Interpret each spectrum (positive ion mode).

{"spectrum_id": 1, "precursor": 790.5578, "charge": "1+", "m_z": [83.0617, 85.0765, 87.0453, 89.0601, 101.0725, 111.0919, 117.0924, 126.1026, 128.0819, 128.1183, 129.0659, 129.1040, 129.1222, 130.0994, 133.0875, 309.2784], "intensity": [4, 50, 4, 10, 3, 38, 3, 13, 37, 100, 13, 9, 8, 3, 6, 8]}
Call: By mass alone: 129.0659 C5H9N2O2+, 128.1183 C6H14N3+, 128.0819 C5H10N3O+, 126.1026 C6H12N3+, 111.0919 C6H11N2+, 89.0601 C4H9O2+, 85.0765 C4H9N2+. Retention 368 s.

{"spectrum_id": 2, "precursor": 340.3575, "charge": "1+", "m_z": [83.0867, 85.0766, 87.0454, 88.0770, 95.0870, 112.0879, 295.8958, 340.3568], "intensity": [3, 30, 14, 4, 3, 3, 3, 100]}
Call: Tentative composition C22H46NO+. Retention 401 s.

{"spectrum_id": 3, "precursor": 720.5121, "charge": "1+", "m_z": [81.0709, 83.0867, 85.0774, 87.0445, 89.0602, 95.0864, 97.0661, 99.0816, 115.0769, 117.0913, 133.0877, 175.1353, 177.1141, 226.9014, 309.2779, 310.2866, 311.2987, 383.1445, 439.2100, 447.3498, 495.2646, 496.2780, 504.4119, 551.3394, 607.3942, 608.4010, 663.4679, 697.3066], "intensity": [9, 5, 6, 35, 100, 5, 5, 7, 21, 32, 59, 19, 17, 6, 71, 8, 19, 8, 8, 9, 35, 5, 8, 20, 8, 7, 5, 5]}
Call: By mass alone: 117.0913 C6H13O2+, 89.0602 C4H9O2+, 87.0445 C4H7O2+. Often a marker: 89.0602 (polyethylene glycol unit); isomers are possible. Retention 368 s.

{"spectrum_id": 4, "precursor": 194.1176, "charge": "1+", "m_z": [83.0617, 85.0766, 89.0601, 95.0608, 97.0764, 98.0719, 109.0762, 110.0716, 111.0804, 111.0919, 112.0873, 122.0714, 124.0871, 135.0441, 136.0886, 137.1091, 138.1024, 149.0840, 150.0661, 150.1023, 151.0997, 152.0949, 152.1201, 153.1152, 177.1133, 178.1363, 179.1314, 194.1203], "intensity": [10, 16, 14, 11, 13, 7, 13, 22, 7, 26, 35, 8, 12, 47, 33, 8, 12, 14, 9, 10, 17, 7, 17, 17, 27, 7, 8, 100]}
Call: Neutral losses: C3H9N to 135.0441. By mass alone: 150.0661 C7H8N3O+, 138.1024 C7H12N3+, 124.0871 C6H10N3+, 122.0714 C6H8N3+, 89.0601 C4H9O2+, 85.0766 C4H9N2+. Often a marker: 89.0601 (polyethylene glycol unit); isomers are possible. Retention 445 s.

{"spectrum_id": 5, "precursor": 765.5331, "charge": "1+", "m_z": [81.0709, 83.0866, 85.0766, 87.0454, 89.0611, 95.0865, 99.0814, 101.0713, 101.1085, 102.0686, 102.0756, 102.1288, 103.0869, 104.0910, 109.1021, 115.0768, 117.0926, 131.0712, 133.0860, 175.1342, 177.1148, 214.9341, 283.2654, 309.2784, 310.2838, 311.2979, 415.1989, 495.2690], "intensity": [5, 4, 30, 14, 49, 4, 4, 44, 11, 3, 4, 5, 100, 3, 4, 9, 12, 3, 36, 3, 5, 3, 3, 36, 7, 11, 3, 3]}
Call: The ion is C38H78NaO13+. This ion alone may not settle the call. Much of the strong signal is not assigned to this ion. Retention 369 s.

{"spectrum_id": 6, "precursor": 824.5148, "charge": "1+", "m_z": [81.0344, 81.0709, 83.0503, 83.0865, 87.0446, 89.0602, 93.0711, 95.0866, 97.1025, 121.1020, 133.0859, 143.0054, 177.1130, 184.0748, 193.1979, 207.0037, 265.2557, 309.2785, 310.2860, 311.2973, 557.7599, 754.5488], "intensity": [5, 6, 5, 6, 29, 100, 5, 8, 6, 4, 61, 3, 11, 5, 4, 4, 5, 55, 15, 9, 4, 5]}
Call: By mass alone: 89.0602 C4H9O2+, 87.0446 C4H7O2+, 81.0344 C5H5O+. Often a marker: 89.0602 (polyethylene glycol unit); isomers are possible. Retention 469 s.

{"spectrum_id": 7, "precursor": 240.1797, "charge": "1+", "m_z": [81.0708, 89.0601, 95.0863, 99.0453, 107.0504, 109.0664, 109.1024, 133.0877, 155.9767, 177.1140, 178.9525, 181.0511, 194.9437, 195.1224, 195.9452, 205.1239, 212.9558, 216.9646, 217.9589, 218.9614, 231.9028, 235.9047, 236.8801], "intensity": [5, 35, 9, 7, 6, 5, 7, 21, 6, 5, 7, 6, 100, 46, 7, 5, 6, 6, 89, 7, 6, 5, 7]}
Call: Likely formula C10H22O5 ([M+NH4]+, ion C10H26NO5+). Much of the strong signal is not assigned to this ion. Retention 509 s.

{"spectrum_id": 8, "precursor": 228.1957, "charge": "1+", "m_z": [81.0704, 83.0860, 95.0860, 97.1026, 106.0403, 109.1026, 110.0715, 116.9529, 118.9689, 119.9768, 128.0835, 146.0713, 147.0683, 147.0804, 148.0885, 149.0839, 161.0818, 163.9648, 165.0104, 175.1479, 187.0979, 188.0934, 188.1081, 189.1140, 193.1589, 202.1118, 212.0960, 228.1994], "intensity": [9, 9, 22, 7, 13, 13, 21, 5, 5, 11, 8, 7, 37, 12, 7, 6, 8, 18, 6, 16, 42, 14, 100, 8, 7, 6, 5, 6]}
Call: Tentative composition C13H26NO2+. Much of the strong signal is not assigned to this ion. Retention 408 s.

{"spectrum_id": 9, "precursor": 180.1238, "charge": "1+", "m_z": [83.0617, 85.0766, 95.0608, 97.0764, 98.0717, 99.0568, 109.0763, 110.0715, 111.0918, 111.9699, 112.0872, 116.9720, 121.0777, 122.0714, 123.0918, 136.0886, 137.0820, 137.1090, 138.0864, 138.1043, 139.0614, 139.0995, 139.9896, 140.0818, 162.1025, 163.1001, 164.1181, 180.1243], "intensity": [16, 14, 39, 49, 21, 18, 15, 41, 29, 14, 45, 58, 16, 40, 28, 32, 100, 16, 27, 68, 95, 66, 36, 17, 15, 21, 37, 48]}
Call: The ion is C8H14N5+. Retention 411 s.

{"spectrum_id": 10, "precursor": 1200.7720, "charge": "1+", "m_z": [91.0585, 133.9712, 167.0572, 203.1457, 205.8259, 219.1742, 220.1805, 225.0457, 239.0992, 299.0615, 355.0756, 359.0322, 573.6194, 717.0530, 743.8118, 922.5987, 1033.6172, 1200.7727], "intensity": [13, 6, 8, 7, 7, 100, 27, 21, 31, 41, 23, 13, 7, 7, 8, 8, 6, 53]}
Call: Likely Antioxidant 1010, CC(C)(C)c1cc(CCC(=O)OCC(COC(=O)CCc2cc(C(C)(C)C)c(O)c(C(C)(C)C)c2)(COC(=O)CCc2cc(C(C)(C)C)c(O)c(C(C)(C)C)c2)COC(=O)CCc2cc(C(C)(C)C)c(O)c(C(C)(C)C)c2)cc(C(C)(C)C)c1O (C73H108O12, [M+Na]+). What was isolated is the M+1 isotope of that ion. Retention 419 s.

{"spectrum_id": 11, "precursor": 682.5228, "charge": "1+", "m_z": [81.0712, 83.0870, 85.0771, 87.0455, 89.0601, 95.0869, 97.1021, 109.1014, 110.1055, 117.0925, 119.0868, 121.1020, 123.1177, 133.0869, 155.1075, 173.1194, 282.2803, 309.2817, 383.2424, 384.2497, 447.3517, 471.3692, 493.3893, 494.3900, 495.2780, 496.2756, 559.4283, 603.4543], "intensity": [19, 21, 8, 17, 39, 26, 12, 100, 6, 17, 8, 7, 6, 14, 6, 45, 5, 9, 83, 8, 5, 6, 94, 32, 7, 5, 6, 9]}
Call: By mass alone: 155.1075 C9H15O2+, 133.0869 C6H13O3+, 123.1177 C9H15+, 121.1020 C9H13+, 109.1014 C8H13+, 97.1021 C7H13+, 89.0601 C4H9O2+. Often a marker: 89.0601 (polyethylene glycol unit); isomers are possible. Retention 383 s.

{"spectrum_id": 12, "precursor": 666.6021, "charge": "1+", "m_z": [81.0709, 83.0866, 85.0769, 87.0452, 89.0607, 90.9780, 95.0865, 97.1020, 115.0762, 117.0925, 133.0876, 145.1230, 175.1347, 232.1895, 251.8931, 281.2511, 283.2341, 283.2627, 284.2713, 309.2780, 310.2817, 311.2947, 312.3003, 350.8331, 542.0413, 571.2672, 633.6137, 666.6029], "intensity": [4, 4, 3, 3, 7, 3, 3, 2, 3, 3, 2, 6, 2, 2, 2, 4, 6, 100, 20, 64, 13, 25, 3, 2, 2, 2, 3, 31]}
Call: Likely formula C41H80NO5 ([M]+, ion C41H80NO5+). Retention 440 s.

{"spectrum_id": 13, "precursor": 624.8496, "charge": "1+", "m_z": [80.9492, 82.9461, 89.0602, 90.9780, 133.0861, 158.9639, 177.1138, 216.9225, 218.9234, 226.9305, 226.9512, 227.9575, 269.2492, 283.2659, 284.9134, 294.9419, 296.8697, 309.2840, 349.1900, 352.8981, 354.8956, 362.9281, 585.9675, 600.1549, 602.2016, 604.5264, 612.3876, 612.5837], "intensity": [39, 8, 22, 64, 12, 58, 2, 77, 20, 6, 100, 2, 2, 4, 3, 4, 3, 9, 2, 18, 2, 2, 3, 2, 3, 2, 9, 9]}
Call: Likely inorganic or metal-containing ion. Retention 467 s.

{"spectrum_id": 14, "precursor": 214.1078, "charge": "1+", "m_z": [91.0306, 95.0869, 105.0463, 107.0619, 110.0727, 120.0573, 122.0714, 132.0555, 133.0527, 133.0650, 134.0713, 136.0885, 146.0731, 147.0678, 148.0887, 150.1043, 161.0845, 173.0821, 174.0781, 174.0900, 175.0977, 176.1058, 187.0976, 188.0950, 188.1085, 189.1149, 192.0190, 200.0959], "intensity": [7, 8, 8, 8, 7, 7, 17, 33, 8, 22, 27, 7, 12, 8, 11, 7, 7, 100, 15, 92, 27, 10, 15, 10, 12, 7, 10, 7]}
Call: The ion is C11H12N5+. This scan alone may not settle the call. Retention 457 s.
Peaks: 122.0714 = C6H8N3+ (loss of C5H4N2) | 132.0555 = C7H6N3+ (loss of C4H6N2) | 134.0713 = C7H8N3+ (loss of C4H4N2) | 147.0678 = C7H7N4+ (loss of C4H5N) | 173.0821 = C9H9N4+ (loss of C2H3N) | 174.0781 = C8H8N5+ (loss of C3H4) | 174.0900 = C9H10N4+• | 175.0977 = C9H11N4+ (loss of C2HN) | 187.0976 = C10H11N4+ (loss of HCN)

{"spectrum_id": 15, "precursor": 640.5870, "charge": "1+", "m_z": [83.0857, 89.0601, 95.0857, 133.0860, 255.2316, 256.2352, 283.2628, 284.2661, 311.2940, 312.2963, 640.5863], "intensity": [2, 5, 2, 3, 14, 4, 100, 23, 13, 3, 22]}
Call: Tentative composition C39H78NO5+. Retention 462 s.
Peaks: 255.2316 = C16H31O2+ | 283.2628 = C18H35O2+ | 640.5863 = C39H78NO5+ (precursor)

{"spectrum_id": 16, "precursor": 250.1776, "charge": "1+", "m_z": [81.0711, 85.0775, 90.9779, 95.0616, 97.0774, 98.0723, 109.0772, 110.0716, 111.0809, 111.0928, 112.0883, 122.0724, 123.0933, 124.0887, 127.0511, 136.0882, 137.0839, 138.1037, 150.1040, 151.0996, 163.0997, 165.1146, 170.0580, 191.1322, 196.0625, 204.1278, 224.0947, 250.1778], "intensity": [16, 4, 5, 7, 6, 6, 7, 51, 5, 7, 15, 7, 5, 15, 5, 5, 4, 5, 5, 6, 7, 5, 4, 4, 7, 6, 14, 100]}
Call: By mass alone: 111.0809 C7H11O+. Retention 456 s.

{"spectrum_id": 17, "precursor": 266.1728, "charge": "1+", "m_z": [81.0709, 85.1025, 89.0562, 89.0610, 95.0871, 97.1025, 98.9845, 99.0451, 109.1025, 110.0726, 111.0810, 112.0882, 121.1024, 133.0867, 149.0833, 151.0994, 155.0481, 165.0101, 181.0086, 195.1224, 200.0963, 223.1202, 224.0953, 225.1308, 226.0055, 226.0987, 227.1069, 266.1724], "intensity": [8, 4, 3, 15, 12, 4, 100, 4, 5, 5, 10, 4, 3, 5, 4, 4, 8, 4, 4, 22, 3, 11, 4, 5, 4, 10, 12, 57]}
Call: By mass alone: 133.0867 C6H13O3+, 111.0810 C7H11O+. Retention 435 s.

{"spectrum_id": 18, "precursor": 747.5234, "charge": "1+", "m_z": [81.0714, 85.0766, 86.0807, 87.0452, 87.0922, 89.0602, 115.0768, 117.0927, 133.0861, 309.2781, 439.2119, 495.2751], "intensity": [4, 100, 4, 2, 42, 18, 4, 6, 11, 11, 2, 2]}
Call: Tentative composition C38H76NaO12+. This ion alone may not settle the call. Much of the strong signal is not assigned to this ion. Retention 372 s.

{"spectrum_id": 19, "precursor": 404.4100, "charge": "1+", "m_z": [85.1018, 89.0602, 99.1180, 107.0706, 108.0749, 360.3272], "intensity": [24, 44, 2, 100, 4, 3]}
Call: Likely formula C24H50O3 ([M+NH4]+, ion C24H54NO3+). Retention 414 s.
Peaks: 85.1018 = C6H13+ | 107.0706 = C4H11O3+
Candidates for C24H50O3 [M+NH4]+, with the chance of each: 2-(2-icosoxyethoxy)ethanol, CCCCCCCCCCCCCCCCCCCCOCCOCCO: 43% | 1-[2-(2-decoxyethoxy)ethoxy]decane, CCCCCCCCCCOCCOCCOCCCCCCCCCC: 10% | CC(C)CCCC(C)CCOCCOCCOCCC(C)CCCC(C)C: 3% | not listed: 44%

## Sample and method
Mass spectrometer: Q Exactive
Run type: blank
Data set: MS Group 4 Person 4.1 through 4.4
